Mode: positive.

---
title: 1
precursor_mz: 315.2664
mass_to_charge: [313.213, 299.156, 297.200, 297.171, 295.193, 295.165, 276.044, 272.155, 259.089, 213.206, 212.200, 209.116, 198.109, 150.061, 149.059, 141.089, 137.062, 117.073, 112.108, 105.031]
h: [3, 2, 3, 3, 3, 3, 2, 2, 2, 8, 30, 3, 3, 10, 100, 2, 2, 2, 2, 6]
ann: [null, null, null, null, null, null, null, null, null, null, "C13H26NO+ loss of C4H9NO2", null, null, null, "C9H9O2+ loss of C8H26N2O", null, null, null, null, null]
-> Ion formula C17H35N2O3+; adduct and structure open. This scan alone may not settle the call. Elutes at 3.3 min.
Possible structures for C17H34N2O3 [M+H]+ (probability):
  2-[3-(decanoylamino)propyl-dimethylazaniumyl]acetate, CCCCCCCCCC(=O)NCCC[N+](C)(C)CC(=O)[O-] (0.48)
  other (0.52)

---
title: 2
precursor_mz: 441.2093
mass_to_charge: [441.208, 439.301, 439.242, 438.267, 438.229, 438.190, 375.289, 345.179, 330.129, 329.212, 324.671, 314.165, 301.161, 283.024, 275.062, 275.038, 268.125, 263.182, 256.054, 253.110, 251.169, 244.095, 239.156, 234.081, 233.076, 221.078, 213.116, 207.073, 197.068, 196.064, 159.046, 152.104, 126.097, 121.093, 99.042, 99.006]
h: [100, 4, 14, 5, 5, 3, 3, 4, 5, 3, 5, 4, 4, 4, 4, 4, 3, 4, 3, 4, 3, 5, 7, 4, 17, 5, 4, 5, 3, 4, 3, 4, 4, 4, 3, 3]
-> Ion formula C20H34NaO9+; adduct and structure open. This scan alone may not settle the call. Elutes at 3.3 min.

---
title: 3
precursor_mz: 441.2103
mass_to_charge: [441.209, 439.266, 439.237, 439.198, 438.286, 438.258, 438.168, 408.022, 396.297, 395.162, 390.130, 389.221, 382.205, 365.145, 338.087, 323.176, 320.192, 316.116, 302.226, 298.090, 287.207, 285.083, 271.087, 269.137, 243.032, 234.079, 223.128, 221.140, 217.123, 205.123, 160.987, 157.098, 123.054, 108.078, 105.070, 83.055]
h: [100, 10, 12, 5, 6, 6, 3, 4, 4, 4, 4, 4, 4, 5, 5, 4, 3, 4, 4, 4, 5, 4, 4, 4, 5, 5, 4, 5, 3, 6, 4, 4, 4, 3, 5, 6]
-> Ion formula C20H34NaO9+; adduct and structure open. This scan alone may not settle the call. Elutes at 3.3 min.

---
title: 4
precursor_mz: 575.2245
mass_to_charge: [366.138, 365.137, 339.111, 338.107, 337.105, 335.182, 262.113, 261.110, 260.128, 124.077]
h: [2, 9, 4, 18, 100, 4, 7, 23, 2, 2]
ann: [null, "C22H21O5+", null, null, null, null, null, null, null, null]
-> Ion formula probably C31H36NaO9+. Elutes at 3.3 min.

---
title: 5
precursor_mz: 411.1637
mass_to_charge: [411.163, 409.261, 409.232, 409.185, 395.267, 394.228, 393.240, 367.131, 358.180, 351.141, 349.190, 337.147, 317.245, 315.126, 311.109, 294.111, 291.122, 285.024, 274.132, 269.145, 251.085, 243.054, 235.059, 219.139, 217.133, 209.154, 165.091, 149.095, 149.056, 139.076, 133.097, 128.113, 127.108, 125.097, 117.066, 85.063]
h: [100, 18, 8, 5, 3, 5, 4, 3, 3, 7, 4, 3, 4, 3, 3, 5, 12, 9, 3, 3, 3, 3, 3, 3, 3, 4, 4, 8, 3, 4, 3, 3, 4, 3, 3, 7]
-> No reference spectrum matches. Formula: undetermined. Neutral losses: C2H4O2 to 351.141. Elutes at 3.3 min.

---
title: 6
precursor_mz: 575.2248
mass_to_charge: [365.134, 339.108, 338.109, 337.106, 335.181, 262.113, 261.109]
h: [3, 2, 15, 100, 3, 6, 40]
ann: [null, null, null, "C20H17O5+", null, null, null]
-> Ion formula probably C31H36NaO9+. Elutes at 3.4 min.

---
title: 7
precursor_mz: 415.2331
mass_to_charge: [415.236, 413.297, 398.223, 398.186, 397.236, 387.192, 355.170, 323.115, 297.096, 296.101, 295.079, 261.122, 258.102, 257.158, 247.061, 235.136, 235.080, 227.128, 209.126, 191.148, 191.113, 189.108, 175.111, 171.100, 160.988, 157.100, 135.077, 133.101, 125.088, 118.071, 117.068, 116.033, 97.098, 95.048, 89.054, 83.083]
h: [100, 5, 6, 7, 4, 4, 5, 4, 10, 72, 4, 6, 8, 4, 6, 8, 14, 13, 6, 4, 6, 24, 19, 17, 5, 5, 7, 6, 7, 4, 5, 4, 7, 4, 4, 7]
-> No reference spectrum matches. Ranked ion formulas (unconfirmed): C22H31N4O4+ (score 0.09, explains 72%). Fragments with one fitting formula: 157.100 C12H13+, 133.101 C10H13+, 116.033 C4H6NO3+. Elutes at 3.4 min.

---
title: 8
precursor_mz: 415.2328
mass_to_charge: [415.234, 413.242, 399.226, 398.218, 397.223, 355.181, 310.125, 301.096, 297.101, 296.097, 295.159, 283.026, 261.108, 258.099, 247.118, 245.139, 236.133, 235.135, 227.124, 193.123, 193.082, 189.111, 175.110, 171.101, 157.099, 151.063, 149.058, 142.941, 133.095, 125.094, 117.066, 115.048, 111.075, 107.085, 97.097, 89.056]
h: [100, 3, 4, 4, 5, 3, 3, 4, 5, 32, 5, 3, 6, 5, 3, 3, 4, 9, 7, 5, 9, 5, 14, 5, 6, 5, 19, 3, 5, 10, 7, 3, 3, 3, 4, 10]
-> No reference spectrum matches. Formula: undetermined. Fragments with one fitting formula: 133.095 C5H13N2O2+, 115.048 C4H7N2O2+, 107.085 C8H11+. Elutes at 3.4 min.

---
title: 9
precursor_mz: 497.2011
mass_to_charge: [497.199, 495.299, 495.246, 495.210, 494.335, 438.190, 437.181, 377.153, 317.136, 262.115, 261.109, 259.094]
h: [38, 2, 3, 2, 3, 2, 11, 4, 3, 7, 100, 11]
ann: ["C22H34NaO11+ precursor", null, null, null, null, null, null, "C18H26NaO7+ loss of C4H8O4", null, null, null, null]
-> Ion formula probably C22H34NaO11+. This scan alone may not settle the call. Elutes at 3.5 min.

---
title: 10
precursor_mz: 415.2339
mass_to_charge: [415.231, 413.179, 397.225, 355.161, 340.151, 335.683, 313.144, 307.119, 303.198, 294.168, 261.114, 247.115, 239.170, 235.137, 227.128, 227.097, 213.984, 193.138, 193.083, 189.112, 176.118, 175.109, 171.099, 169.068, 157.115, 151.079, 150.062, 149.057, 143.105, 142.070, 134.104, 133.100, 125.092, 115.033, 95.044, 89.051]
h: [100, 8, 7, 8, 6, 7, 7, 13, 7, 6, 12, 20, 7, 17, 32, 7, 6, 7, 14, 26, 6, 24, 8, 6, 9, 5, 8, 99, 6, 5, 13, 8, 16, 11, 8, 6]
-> Ion formula C21H35O8+; adduct and structure open. This scan alone may not settle the call. Elutes at 3.5 min.

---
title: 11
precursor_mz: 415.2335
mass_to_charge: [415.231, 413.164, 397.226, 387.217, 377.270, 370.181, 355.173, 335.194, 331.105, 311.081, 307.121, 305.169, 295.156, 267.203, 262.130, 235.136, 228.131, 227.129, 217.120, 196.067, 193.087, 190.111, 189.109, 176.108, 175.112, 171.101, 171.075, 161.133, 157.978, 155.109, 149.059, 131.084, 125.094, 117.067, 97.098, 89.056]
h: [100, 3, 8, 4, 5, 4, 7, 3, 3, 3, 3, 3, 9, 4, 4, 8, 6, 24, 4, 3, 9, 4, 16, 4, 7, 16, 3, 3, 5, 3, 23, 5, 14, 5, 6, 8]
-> Ion formula C21H35O8+; adduct and structure open. This ion alone may not settle the call. Elutes at 3.5 min.

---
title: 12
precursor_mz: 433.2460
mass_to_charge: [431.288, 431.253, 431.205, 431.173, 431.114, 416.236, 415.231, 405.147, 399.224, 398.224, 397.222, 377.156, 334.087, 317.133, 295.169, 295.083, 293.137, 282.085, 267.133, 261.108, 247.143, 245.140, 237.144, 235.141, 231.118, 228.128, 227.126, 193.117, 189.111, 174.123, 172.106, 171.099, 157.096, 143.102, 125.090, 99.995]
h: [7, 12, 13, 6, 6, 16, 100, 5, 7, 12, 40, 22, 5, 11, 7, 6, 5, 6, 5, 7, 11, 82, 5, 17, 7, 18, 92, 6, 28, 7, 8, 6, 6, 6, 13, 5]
ann: [null, null, null, null, null, null, "C21H35O8+ loss of H2O", null, null, null, "C21H33O7+ loss of 2 H2O", null, null, null, null, null, null, null, null, null, null, null, null, null, null, null, "C12H19O4+", null, "C9H17O4+", null, null, "C9H15O3+", null, null, null, null]
-> Ion formula probably C21H37O9+. Elutes at 3.5 min.

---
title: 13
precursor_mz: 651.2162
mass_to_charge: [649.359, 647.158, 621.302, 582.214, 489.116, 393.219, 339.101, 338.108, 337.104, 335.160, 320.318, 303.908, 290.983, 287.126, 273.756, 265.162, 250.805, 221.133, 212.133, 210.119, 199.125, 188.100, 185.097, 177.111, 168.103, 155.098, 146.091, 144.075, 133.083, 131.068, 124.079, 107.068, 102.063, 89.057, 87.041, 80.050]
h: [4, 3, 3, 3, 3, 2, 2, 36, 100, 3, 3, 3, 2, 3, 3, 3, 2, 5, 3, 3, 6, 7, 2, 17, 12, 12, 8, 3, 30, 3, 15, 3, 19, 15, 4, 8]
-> Ion formula probably C36H36NaO10+. This scan alone may not settle the call. Elutes at 3.5 min.

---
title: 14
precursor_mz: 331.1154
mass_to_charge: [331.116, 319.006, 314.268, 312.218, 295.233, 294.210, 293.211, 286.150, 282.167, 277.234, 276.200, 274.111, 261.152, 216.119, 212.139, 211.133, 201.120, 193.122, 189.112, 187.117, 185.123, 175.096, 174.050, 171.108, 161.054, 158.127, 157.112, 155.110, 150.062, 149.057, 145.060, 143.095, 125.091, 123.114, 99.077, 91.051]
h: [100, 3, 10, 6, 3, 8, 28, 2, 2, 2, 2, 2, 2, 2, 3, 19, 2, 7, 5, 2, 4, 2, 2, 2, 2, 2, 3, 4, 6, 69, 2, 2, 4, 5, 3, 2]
ann: ["C16H20NaO6+ precursor", null, null, null, null, null, null, null, null, null, null, null, null, null, null, "C12H19O3+ loss of C4HNaO3", null, "C12H17O2+ loss of C4H3NaO4", "C9H17O4+ loss of C7H3NaO2", null, null, null, null, null, null, null, null, null, null, "C7H10NaO2+ loss of C9H10O4", null, null, null, null, null, null]
-> Ion formula probably C16H20NaO6+. Elutes at 3.5 min.

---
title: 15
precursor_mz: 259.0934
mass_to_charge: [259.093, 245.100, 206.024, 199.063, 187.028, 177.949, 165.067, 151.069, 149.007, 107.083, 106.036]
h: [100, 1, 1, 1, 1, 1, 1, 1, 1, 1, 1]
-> Ion formula probably C13H16NaO4+. This scan alone may not settle the call. Elutes at 3.5 min.

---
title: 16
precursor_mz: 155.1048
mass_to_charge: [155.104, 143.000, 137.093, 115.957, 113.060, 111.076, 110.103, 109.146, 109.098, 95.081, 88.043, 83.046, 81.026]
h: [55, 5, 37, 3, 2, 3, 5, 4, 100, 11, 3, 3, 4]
ann: ["C7H16NaO2+ precursor", null, "C7H14NaO+ loss of H2O", null, null, null, null, null, null, null, null, null, null]
-> Ion formula probably C7H16NaO2+. This scan alone may not settle the call. Elutes at 3.6 min.

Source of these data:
Source: Homo sapiens
MS platform: maXis
Run details: material: skin; clinical group: healthy
Data set: DrugMetabolism
Tags: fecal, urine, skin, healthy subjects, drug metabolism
